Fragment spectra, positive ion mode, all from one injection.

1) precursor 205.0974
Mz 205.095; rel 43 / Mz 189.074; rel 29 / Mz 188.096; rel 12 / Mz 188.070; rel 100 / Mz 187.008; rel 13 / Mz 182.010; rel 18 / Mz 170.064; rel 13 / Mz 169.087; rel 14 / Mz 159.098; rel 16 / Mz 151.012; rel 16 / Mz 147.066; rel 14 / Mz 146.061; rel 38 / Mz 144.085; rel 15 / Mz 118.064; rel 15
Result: Likely formula C11H12N2O2 ([M+H]+, ion C11H13N2O2+). RT = 62 s

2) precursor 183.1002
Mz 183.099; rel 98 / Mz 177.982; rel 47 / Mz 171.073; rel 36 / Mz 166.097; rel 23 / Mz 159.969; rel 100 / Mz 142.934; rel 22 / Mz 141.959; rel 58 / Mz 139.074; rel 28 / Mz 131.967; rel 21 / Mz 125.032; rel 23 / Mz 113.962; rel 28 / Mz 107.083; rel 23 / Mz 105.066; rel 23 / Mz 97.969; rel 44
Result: Reads as inorganic or metal-containing ion. This scan alone may not settle the call. Estimated probability 0.77. RT = 87 s

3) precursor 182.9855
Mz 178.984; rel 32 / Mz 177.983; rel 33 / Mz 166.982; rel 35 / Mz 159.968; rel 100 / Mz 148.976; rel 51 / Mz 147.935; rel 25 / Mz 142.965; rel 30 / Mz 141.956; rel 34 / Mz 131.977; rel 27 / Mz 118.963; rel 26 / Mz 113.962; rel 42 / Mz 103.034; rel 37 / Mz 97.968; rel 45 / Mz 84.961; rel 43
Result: Reads as inorganic or metal-containing ion. This scan alone may not settle the call. Estimated probability 0.76. RT = 56 s

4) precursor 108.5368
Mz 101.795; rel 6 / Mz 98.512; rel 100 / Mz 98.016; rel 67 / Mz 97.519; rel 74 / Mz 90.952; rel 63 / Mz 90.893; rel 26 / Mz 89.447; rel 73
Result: Reads as inorganic or metal-containing ion. This scan alone may not settle the call. Estimated probability 0.62. RT = 92 s

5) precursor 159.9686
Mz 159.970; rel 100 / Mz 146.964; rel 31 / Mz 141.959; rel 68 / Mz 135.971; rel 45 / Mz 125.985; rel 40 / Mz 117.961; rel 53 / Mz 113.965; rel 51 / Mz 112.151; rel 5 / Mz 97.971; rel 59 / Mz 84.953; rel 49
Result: Best ion formula, uncertain: C4H2NO4S+. This scan alone may not settle the call. RT = 49 s

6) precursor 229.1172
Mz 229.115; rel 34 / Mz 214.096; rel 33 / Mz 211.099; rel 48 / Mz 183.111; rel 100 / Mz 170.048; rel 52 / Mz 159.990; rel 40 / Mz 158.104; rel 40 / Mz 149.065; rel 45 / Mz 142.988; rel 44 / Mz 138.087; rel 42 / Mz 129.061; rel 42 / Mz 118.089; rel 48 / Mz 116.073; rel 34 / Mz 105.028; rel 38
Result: Ion formula C10H17N2O4+; adduct and structure open. This scan alone may not settle the call. Some main peaks are unassigned, so the spectrum may be mixed. RT = 89 s

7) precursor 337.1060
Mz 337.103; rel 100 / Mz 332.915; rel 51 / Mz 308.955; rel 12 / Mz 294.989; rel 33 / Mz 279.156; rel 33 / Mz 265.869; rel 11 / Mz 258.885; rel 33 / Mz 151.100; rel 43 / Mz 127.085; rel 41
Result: Best ion formula, uncertain: C18H18NaO5+. This ion alone may not settle the call. Some main peaks are unassigned, so the spectrum may be mixed. RT = 73 s

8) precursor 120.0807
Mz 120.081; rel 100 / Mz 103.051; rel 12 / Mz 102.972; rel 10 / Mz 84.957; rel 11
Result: Best ion formula, uncertain: C8H10N+. RT = 47 s

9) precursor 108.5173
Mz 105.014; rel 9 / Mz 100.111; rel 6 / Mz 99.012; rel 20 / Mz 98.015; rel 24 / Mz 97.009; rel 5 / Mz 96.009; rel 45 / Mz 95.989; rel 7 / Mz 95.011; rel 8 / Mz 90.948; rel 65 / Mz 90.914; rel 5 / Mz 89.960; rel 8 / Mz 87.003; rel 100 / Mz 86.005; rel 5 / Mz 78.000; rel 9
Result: Unknown. RT = 46 s

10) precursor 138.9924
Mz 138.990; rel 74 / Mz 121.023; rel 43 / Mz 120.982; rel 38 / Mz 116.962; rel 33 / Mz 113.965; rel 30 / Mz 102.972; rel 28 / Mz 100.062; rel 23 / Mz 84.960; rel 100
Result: Probably not a sample metabolite as such: calcium adduct ion, CaCH7O5+. Estimated probability 0.86. RT = 99 s

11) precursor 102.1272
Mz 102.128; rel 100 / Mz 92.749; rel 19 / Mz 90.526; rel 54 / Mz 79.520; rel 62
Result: Best ion formula, uncertain: C6H16N+. This scan alone may not settle the call. RT = 53 s

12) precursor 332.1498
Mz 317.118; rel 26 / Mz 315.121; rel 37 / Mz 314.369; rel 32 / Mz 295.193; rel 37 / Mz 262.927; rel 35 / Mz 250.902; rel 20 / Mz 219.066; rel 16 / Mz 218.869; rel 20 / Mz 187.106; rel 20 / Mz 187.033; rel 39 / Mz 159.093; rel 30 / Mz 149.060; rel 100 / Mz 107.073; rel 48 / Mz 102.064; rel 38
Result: Ion formula C18H22NO5+; adduct and structure open. This scan alone may not settle the call. Some main peaks are unassigned, so the spectrum may be mixed. RT = 106 s

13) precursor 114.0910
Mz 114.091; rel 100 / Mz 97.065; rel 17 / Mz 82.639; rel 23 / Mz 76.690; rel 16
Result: Ion formula C6H12NO+; adduct and structure open. This scan alone may not settle the call. RT = 95 s

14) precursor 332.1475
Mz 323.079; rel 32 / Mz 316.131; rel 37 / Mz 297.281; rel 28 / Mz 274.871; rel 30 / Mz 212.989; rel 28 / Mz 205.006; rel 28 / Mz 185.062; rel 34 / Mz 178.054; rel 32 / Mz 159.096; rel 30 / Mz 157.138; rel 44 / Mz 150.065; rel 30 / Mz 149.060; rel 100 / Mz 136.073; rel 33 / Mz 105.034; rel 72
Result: Ion formula C18H22NO5+; adduct and structure open. This scan alone may not settle the call. Some main peaks are unassigned, so the spectrum may be mixed. RT = 51 s

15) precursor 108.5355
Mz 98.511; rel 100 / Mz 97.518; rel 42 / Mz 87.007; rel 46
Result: Reads as inorganic or metal-containing ion. This scan alone may not settle the call. Estimated probability 0.76. RT = 84 s

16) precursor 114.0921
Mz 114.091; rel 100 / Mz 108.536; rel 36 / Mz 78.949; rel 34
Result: Ion formula C6H12NO+; adduct and structure open. This scan alone may not settle the call. RT = 64 s

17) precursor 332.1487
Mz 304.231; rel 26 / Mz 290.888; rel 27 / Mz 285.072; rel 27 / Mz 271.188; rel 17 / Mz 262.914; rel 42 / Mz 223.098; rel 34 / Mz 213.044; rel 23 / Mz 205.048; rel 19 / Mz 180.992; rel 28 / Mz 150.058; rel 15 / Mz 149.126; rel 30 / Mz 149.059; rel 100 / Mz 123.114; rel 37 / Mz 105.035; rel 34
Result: Ion formula C18H22NO5+; adduct and structure open. This scan alone may not settle the call. Some main peaks are unassigned, so the spectrum may be mixed. RT = 81 s

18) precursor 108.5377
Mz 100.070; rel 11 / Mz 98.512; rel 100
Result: Reads as inorganic or metal-containing ion. This scan alone may not settle the call. Estimated probability 0.62. RT = 73 s

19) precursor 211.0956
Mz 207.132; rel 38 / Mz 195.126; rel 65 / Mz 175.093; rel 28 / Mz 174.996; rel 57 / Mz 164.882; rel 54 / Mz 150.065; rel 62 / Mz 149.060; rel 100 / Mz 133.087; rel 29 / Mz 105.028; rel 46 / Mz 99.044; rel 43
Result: Best ion formula, uncertain: C11H15O4+. This scan alone may not settle the call. Some main peaks are unassigned, so the spectrum may be mixed. RT = 63 s

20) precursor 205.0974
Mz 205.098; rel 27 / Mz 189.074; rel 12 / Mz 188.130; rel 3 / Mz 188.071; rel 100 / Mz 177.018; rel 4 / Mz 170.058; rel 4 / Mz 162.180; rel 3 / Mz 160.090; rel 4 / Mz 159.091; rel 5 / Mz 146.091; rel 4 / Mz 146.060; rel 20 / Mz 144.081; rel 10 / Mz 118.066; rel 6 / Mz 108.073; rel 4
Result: [M+H]+ of C11H12N2O2, probably Tryptophan, NC(Cc1c[nH]c2ccccc12)C(=O)O. Class: Indoles and derivatives. Estimated probability 0.82. RT = 94 s.
Assigned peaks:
- m/z 205.098 C11H13N2O2+ (precursor)
- m/z 188.071 C11H10NO2+ loss of NH3
- m/z 159.091 C10H11N2+ tryptophan immonium
- m/z 146.060 C9H8NO+ loss of C2H5NO
- m/z 144.081 C10H10N+ loss of CH3NO2
- m/z 118.066 C8H8N+ from *c1c[nH]c2ccccc12
Structure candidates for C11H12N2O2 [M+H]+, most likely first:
- Tryptophan, NC(Cc1c[nH]c2ccccc12)C(=O)O (0.82)
- none of these (0.18)

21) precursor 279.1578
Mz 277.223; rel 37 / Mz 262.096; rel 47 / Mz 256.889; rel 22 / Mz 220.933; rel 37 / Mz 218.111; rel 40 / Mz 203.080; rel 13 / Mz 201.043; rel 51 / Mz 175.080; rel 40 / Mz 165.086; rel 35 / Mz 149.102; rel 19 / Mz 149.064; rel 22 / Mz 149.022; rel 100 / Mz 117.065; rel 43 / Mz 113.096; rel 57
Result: Ion formula C16H23O4+; adduct and structure open. This scan alone may not settle the call. Some main peaks are unassigned, so the spectrum may be mixed. RT = 93 s

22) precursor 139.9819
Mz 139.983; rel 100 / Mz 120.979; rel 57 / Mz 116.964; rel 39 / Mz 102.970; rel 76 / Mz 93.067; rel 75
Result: Reads as inorganic or metal-containing ion. Estimated probability 0.80. RT = 106 s

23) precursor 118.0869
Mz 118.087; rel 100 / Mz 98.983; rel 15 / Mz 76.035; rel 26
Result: Best ion formula, uncertain: C5H12NO2+. This scan alone may not settle the call. RT = 64 s

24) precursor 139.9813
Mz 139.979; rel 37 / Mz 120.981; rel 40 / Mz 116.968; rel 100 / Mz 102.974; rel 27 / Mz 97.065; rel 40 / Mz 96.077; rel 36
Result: Reads as inorganic or metal-containing ion. This scan alone may not settle the call. Estimated probability 0.77. RT = 78 s

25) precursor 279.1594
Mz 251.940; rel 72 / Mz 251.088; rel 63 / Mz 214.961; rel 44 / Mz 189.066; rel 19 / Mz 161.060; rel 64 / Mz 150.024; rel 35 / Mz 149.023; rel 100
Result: Ion formula C16H23O4+; adduct and structure open. RT = 69 s

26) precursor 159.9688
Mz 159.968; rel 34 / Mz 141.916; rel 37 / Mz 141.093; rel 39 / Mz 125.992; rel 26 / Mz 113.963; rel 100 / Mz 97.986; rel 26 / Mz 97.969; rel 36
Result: Best ion formula, uncertain: C4H2NO4S+. This scan alone may not settle the call. Estimated probability 0.70. RT = 99 s.
Assigned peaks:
- m/z 113.963 C3NO2S+ loss of CH2O2
- m/z 97.986 C3NO3+ loss of CH2OS
- m/z 97.969 C3NOS+ loss of CH2O3

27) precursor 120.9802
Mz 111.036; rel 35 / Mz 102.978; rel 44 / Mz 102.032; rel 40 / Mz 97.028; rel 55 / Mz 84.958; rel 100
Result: Reads as inorganic or metal-containing ion. This scan alone may not settle the call. Estimated probability 0.75. RT = 100 s

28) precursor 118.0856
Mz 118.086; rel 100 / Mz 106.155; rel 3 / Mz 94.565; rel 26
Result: Best ion formula, uncertain: C5H12NO2+. This scan alone may not settle the call. RT = 54 s

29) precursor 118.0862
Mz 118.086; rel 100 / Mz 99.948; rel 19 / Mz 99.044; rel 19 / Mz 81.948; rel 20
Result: Best ion formula, uncertain: C5H12NO2+. RT = 50 s

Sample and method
Organism: Homo sapiens
Instrument: maXis
Treatment: no beauty products
Clinical group: healthy
Time: week 1.5
Material: skin swab, Foot
Method: C18 positive ESI, maXis Q-TOF
Project: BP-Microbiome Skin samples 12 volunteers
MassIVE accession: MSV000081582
